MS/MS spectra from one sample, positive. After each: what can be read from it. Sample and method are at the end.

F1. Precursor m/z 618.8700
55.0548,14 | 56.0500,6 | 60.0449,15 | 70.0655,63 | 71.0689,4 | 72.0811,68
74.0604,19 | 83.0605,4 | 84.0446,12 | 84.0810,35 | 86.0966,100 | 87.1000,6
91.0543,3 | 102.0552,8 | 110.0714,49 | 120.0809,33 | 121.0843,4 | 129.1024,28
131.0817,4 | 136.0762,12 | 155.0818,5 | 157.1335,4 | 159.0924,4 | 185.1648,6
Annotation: Small ions: 136.0762 C8H10NO+, 129.1024 C6H13N2O+, 120.0809 C8H10N+, 110.0714 C5H8N3+, 102.0552 C4H8NO2+, 86.0966 C5H12N+, 84.0810 C5H10N+, 84.0446 C4H6NO+, 74.0604 C3H8NO+, 72.0811 C4H10N+, 70.0655 C4H8N+, 60.0449 C2H6NO+, 56.0500 C3H6N+, 55.0548 C4H7+. Commonly read as 120.0809 (phenylalanine immonium), 110.0714 (histidine immonium), 86.0966 (leucine or isoleucine immonium), though other structures fit. Elutes at 268 s.

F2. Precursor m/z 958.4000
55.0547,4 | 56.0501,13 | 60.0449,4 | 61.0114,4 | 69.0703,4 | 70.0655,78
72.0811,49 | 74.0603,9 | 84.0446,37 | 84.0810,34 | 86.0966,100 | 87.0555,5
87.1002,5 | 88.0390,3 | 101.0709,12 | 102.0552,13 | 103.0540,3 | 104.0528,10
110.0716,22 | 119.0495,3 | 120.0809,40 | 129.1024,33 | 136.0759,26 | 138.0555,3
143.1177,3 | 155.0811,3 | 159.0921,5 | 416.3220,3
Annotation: Small ions: 136.0759 C8H10NO+, 129.1024 C6H13N2O+, 120.0809 C8H10N+, 110.0716 C5H8N3+, 102.0552 C4H8NO2+, 101.0709 C4H9N2O+, 87.0555 C3H7N2O+, 86.0966 C5H12N+, 84.0810 C5H10N+, 84.0446 C4H6NO+, 74.0603 C3H8NO+, 72.0811 C4H10N+, 70.0655 C4H8N+, 56.0501 C3H6N+. Commonly read as 136.0759 (tyrosine immonium), 120.0809 (phenylalanine immonium), 110.0716 (histidine immonium), though other structures fit. Elutes at 311 s.

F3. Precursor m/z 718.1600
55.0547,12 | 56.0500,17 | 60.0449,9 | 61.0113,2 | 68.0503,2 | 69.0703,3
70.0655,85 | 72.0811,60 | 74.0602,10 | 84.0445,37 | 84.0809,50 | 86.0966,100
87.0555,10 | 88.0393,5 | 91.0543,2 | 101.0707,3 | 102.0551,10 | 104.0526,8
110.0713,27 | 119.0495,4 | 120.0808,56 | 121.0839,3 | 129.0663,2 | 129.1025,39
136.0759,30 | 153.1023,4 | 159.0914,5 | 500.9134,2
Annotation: Small ions: 136.0759 C8H10NO+, 129.1025 C6H13N2O+, 120.0808 C8H10N+, 110.0713 C5H8N3+, 102.0551 C4H8NO2+, 87.0555 C3H7N2O+, 86.0966 C5H12N+, 84.0809 C5H10N+, 84.0445 C4H6NO+, 74.0602 C3H8NO+, 72.0811 C4H10N+, 70.0655 C4H8N+, 60.0449 C2H6NO+, 56.0500 C3H6N+, 55.0547 C4H7+. Commonly read as 136.0759 (tyrosine immonium), 120.0808 (phenylalanine immonium), 110.0713 (histidine immonium), though other structures fit. Elutes at 273 s.

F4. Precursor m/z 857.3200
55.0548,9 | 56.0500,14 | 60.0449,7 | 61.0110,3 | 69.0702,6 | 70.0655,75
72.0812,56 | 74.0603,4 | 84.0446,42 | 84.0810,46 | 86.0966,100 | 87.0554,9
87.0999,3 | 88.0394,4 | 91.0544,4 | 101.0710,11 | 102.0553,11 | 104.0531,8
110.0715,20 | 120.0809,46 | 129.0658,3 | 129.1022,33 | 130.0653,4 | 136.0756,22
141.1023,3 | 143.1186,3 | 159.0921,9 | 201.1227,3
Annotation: Small ions: 159.0921 C10H11N2+, 136.0756 C8H10NO+, 129.1022 C6H13N2O+, 120.0809 C8H10N+, 110.0715 C5H8N3+, 102.0553 C4H8NO2+, 101.0710 C4H9N2O+, 87.0554 C3H7N2O+, 86.0966 C5H12N+, 84.0810 C5H10N+, 84.0446 C4H6NO+, 72.0812 C4H10N+, 70.0655 C4H8N+, 69.0702 C5H9+, 60.0449 C2H6NO+, 56.0500 C3H6N+, 55.0548 C4H7+. Commonly read as 136.0756 (tyrosine immonium), 120.0809 (phenylalanine immonium), 110.0715 (histidine immonium), though other structures fit. Elutes at 295 s.

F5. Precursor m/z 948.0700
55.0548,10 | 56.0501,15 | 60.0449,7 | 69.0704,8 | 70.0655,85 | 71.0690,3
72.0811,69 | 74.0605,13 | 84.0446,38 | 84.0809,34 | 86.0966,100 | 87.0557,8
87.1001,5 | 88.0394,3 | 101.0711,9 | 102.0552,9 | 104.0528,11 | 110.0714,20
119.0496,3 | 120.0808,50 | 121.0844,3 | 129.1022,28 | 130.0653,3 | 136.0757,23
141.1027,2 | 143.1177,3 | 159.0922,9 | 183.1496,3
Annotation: Small ions: 159.0922 C10H11N2+, 136.0757 C8H10NO+, 129.1022 C6H13N2O+, 120.0808 C8H10N+, 110.0714 C5H8N3+, 102.0552 C4H8NO2+, 101.0711 C4H9N2O+, 87.0557 C3H7N2O+, 86.0966 C5H12N+, 84.0809 C5H10N+, 84.0446 C4H6NO+, 74.0605 C3H8NO+, 72.0811 C4H10N+, 70.0655 C4H8N+, 69.0704 C5H9+, 60.0449 C2H6NO+, 56.0501 C3H6N+, 55.0548 C4H7+. Commonly read as 136.0757 (tyrosine immonium), 120.0808 (phenylalanine immonium), 110.0714 (histidine immonium), though other structures fit. Elutes at 288 s.

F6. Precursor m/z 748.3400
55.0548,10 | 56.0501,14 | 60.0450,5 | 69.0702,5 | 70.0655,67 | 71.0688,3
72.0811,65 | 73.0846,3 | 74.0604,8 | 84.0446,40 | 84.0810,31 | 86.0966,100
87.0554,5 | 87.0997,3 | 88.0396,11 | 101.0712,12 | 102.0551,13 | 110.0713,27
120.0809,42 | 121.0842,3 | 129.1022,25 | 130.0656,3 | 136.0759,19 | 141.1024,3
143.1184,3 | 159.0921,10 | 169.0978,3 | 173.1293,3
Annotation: Small ions: 159.0921 C10H11N2+, 136.0759 C8H10NO+, 129.1022 C6H13N2O+, 120.0809 C8H10N+, 110.0713 C5H8N3+, 102.0551 C4H8NO2+, 101.0712 C4H9N2O+, 88.0396 C3H6NO2+, 86.0966 C5H12N+, 84.0810 C5H10N+, 84.0446 C4H6NO+, 74.0604 C3H8NO+, 72.0811 C4H10N+, 70.0655 C4H8N+, 56.0501 C3H6N+, 55.0548 C4H7+. Commonly read as 136.0759 (tyrosine immonium), 120.0809 (phenylalanine immonium), 110.0713 (histidine immonium), though other structures fit. Elutes at 297 s.

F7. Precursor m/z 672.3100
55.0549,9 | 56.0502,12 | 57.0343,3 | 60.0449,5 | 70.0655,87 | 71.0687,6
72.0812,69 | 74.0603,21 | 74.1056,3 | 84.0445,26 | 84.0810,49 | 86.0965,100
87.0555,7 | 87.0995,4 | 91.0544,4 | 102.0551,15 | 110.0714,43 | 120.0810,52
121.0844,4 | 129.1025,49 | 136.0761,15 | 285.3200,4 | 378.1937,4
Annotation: Small ions: 136.0761 C8H10NO+, 129.1025 C6H13N2O+, 120.0810 C8H10N+, 110.0714 C5H8N3+, 102.0551 C4H8NO2+, 87.0555 C3H7N2O+, 86.0965 C5H12N+, 84.0810 C5H10N+, 84.0445 C4H6NO+, 74.0603 C3H8NO+, 72.0812 C4H10N+, 70.0655 C4H8N+. Commonly read as 120.0810 (phenylalanine immonium), 110.0714 (histidine immonium), 86.0965 (leucine or isoleucine immonium), though other structures fit. Elutes at 265 s.

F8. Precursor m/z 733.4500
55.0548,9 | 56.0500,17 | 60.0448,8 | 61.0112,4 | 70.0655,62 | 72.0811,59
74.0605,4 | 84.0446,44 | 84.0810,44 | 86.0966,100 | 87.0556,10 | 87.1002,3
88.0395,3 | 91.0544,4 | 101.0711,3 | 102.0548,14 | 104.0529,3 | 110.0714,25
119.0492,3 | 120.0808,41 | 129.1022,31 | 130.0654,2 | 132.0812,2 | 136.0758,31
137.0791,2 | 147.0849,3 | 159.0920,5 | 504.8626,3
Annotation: Small ions: 136.0758 C8H10NO+, 129.1022 C6H13N2O+, 120.0808 C8H10N+, 110.0714 C5H8N3+, 102.0548 C4H8NO2+, 87.0556 C3H7N2O+, 86.0966 C5H12N+, 84.0810 C5H10N+, 84.0446 C4H6NO+, 72.0811 C4H10N+, 70.0655 C4H8N+, 60.0448 C2H6NO+, 56.0500 C3H6N+, 55.0548 C4H7+. Commonly read as 136.0758 (tyrosine immonium), 120.0808 (phenylalanine immonium), 110.0714 (histidine immonium), though other structures fit. Elutes at 281 s.

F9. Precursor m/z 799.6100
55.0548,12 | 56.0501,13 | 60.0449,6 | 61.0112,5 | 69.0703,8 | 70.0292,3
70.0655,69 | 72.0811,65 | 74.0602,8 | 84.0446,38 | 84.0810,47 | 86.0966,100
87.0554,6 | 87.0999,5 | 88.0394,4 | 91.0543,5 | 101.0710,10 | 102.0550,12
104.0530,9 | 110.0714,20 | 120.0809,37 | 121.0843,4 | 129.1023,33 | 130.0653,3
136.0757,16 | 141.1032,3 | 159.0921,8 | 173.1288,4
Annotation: Small ions: 159.0921 C10H11N2+, 136.0757 C8H10NO+, 129.1023 C6H13N2O+, 120.0809 C8H10N+, 110.0714 C5H8N3+, 102.0550 C4H8NO2+, 101.0710 C4H9N2O+, 87.0554 C3H7N2O+, 86.0966 C5H12N+, 84.0810 C5H10N+, 84.0446 C4H6NO+, 74.0602 C3H8NO+, 72.0811 C4H10N+, 70.0655 C4H8N+, 69.0703 C5H9+, 60.0449 C2H6NO+, 56.0501 C3H6N+, 55.0548 C4H7+. Commonly read as 136.0757 (tyrosine immonium), 120.0809 (phenylalanine immonium), 110.0714 (histidine immonium), though other structures fit. Elutes at 277 s.

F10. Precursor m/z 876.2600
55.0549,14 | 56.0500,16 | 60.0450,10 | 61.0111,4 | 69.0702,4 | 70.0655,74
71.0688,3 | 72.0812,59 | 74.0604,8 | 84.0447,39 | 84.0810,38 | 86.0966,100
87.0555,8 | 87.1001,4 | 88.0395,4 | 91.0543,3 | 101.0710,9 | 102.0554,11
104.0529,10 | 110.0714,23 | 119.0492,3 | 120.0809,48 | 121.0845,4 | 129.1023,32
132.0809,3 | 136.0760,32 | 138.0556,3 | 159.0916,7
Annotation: Small ions: 159.0916 C10H11N2+, 136.0760 C8H10NO+, 129.1023 C6H13N2O+, 120.0809 C8H10N+, 110.0714 C5H8N3+, 102.0554 C4H8NO2+, 101.0710 C4H9N2O+, 87.0555 C3H7N2O+, 86.0966 C5H12N+, 84.0810 C5H10N+, 84.0447 C4H6NO+, 74.0604 C3H8NO+, 72.0812 C4H10N+, 70.0655 C4H8N+, 60.0450 C2H6NO+, 56.0500 C3H6N+, 55.0549 C4H7+. Commonly read as 136.0760 (tyrosine immonium), 120.0809 (phenylalanine immonium), 110.0714 (histidine immonium), though other structures fit. Elutes at 307 s.

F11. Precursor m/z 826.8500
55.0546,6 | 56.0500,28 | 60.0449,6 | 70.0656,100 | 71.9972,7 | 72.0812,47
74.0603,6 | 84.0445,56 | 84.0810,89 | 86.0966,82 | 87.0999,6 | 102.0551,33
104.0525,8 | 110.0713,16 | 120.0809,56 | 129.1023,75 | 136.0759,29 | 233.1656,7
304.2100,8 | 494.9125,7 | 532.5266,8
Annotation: Small ions: 136.0759 C8H10NO+, 129.1023 C6H13N2O+, 120.0809 C8H10N+, 110.0713 C5H8N3+, 102.0551 C4H8NO2+, 86.0966 C5H12N+, 84.0810 C5H10N+, 84.0445 C4H6NO+, 74.0603 C3H8NO+, 72.0812 C4H10N+, 70.0656 C4H8N+, 60.0449 C2H6NO+, 56.0500 C3H6N+, 55.0546 C4H7+. Commonly read as 136.0759 (tyrosine immonium), 120.0809 (phenylalanine immonium), 110.0713 (histidine immonium), though other structures fit. Elutes at 230 s.

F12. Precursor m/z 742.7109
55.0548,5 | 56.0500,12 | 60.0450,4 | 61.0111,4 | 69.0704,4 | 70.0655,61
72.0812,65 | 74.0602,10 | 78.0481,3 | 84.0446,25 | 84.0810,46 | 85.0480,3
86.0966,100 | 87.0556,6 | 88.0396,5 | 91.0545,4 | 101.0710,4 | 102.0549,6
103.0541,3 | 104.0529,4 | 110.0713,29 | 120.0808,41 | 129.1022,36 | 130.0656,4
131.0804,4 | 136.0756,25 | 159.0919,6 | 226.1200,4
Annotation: Small ions: 159.0919 C10H11N2+, 136.0756 C8H10NO+, 129.1022 C6H13N2O+, 120.0808 C8H10N+, 110.0713 C5H8N3+, 102.0549 C4H8NO2+, 87.0556 C3H7N2O+, 86.0966 C5H12N+, 84.0810 C5H10N+, 84.0446 C4H6NO+, 74.0602 C3H8NO+, 72.0812 C4H10N+, 70.0655 C4H8N+, 56.0500 C3H6N+. Commonly read as 136.0756 (tyrosine immonium), 120.0808 (phenylalanine immonium), 110.0713 (histidine immonium), though other structures fit. Elutes at 308 s.

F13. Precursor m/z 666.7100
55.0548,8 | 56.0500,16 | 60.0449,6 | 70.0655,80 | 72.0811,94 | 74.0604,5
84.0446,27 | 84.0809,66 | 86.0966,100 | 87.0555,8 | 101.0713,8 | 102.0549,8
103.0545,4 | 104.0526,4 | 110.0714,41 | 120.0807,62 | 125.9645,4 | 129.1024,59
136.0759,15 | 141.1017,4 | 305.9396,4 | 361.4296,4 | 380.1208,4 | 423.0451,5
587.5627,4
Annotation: Small ions: 136.0759 C8H10NO+, 129.1024 C6H13N2O+, 120.0807 C8H10N+, 110.0714 C5H8N3+, 102.0549 C4H8NO2+, 101.0713 C4H9N2O+, 87.0555 C3H7N2O+, 86.0966 C5H12N+, 84.0809 C5H10N+, 84.0446 C4H6NO+, 74.0604 C3H8NO+, 72.0811 C4H10N+, 70.0655 C4H8N+, 60.0449 C2H6NO+, 56.0500 C3H6N+, 55.0548 C4H7+. Commonly read as 136.0759 (tyrosine immonium), 120.0807 (phenylalanine immonium), 110.0714 (histidine immonium), though other structures fit. Ranked ion formulas (unconfirmed): C44H92NO2+ 0.46. Elutes at 267 s.

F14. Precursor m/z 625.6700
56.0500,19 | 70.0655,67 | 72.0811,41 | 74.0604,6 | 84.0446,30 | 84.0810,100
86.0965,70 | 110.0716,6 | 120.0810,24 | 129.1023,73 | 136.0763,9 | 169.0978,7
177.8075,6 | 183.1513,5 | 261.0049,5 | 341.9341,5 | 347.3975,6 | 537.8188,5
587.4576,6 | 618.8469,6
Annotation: Small ions: 169.0978 C8H13N2O2+, 136.0763 C8H10NO+, 129.1023 C6H13N2O+, 120.0810 C8H10N+, 110.0716 C5H8N3+, 86.0965 C5H12N+, 84.0810 C5H10N+, 84.0446 C4H6NO+, 74.0604 C3H8NO+, 72.0811 C4H10N+, 70.0655 C4H8N+, 56.0500 C3H6N+. Commonly read as 120.0810 (phenylalanine immonium), 86.0965 (leucine or isoleucine immonium), 84.0810 (lysine or pipecolate immonium), though other structures fit. Elutes at 214 s.

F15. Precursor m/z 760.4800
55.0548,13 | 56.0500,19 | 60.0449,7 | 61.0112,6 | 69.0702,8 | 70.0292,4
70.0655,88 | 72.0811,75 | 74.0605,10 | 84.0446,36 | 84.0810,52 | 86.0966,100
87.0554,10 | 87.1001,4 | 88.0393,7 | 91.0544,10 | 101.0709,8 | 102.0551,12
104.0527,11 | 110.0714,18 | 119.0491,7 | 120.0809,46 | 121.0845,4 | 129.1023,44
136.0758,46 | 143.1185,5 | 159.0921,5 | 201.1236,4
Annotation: Small ions: 136.0758 C8H10NO+, 129.1023 C6H13N2O+, 120.0809 C8H10N+, 110.0714 C5H8N3+, 102.0551 C4H8NO2+, 101.0709 C4H9N2O+, 91.0544 C7H7+, 88.0393 C3H6NO2+, 87.0554 C3H7N2O+, 86.0966 C5H12N+, 84.0810 C5H10N+, 84.0446 C4H6NO+, 74.0605 C3H8NO+, 72.0811 C4H10N+, 70.0655 C4H8N+, 69.0702 C5H9+, 60.0449 C2H6NO+, 56.0500 C3H6N+, 55.0548 C4H7+. Commonly read as 136.0758 (tyrosine immonium), 120.0809 (phenylalanine immonium), 110.0714 (histidine immonium), though other structures fit. Elutes at 272 s.

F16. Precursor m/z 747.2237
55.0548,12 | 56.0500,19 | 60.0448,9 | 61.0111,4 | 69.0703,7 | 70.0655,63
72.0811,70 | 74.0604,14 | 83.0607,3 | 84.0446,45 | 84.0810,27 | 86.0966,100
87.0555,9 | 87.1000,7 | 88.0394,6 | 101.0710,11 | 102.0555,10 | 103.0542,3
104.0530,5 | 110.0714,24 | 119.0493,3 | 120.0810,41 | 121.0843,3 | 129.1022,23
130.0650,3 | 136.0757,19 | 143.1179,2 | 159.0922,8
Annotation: Small ions: 159.0922 C10H11N2+, 136.0757 C8H10NO+, 129.1022 C6H13N2O+, 120.0810 C8H10N+, 110.0714 C5H8N3+, 102.0555 C4H8NO2+, 101.0710 C4H9N2O+, 88.0394 C3H6NO2+, 87.0555 C3H7N2O+, 86.0966 C5H12N+, 84.0810 C5H10N+, 84.0446 C4H6NO+, 74.0604 C3H8NO+, 72.0811 C4H10N+, 70.0655 C4H8N+, 69.0703 C5H9+, 60.0448 C2H6NO+, 56.0500 C3H6N+, 55.0548 C4H7+. Commonly read as 136.0757 (tyrosine immonium), 120.0810 (phenylalanine immonium), 110.0714 (histidine immonium), though other structures fit. Elutes at 293 s.

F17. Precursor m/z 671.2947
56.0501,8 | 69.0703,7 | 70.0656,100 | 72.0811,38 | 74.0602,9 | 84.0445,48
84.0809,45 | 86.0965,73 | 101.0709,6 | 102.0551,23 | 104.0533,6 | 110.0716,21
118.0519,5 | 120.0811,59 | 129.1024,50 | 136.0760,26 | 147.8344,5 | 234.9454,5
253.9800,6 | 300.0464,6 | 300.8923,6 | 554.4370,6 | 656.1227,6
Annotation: Small ions: 136.0760 C8H10NO+, 129.1024 C6H13N2O+, 120.0811 C8H10N+, 110.0716 C5H8N3+, 102.0551 C4H8NO2+, 101.0709 C4H9N2O+, 86.0965 C5H12N+, 84.0809 C5H10N+, 84.0445 C4H6NO+, 74.0602 C3H8NO+, 72.0811 C4H10N+, 70.0656 C4H8N+, 69.0703 C5H9+, 56.0501 C3H6N+. Commonly read as 136.0760 (tyrosine immonium), 120.0811 (phenylalanine immonium), 110.0716 (histidine immonium), though other structures fit. Elutes at 236 s.

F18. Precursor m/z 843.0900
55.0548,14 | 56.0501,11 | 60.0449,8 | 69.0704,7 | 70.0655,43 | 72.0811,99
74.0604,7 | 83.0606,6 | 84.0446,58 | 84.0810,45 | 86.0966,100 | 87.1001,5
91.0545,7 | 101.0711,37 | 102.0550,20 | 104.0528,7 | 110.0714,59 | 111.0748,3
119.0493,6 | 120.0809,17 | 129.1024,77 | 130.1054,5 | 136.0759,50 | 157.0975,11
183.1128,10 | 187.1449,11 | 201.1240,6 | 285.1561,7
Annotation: Small ions: 157.0975 C7H13N2O2+, 136.0759 C8H10NO+, 129.1024 C6H13N2O+, 120.0809 C8H10N+, 110.0714 C5H8N3+, 102.0550 C4H8NO2+, 101.0711 C4H9N2O+, 91.0545 C7H7+, 86.0966 C5H12N+, 84.0810 C5H10N+, 84.0446 C4H6NO+, 83.0606 C4H7N2+, 74.0604 C3H8NO+, 72.0811 C4H10N+, 70.0655 C4H8N+, 69.0704 C5H9+, 60.0449 C2H6NO+, 56.0501 C3H6N+, 55.0548 C4H7+. Commonly read as 136.0759 (tyrosine immonium), 120.0809 (phenylalanine immonium), 110.0714 (histidine immonium), though other structures fit. Elutes at 233 s.

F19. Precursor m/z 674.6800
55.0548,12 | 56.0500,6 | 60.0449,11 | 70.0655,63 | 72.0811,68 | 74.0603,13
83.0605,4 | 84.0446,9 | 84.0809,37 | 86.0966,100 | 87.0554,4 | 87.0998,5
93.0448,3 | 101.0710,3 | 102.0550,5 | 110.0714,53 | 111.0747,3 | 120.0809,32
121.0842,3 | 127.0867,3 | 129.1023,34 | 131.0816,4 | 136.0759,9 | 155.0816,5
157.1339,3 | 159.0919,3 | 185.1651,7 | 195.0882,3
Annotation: Small ions: 136.0759 C8H10NO+, 120.0809 C8H10N+, 102.0550 C4H8NO2+, 86.0966 C5H12N+, 84.0809 C5H10N+, 84.0446 C4H6NO+, 74.0603 C3H8NO+, 72.0811 C4H10N+, 70.0655 C4H8N+, 60.0449 C2H6NO+, 56.0500 C3H6N+, 55.0548 C4H7+. Commonly read as 120.0809 (phenylalanine immonium), 86.0966 (leucine or isoleucine immonium), 84.0809 (lysine or pipecolate immonium), though other structures fit. Ranked ion formulas (unconfirmed): C45H88NO2+ 0.67. Elutes at 266 s.

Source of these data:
Sample origin: Mus musculus
MS platform: Q Exactive
Preparation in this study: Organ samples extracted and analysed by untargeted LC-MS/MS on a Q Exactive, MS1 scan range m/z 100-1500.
Sex: female
Material: brain
Dataset: ABX 3D Mouse Plates 22-28
Repository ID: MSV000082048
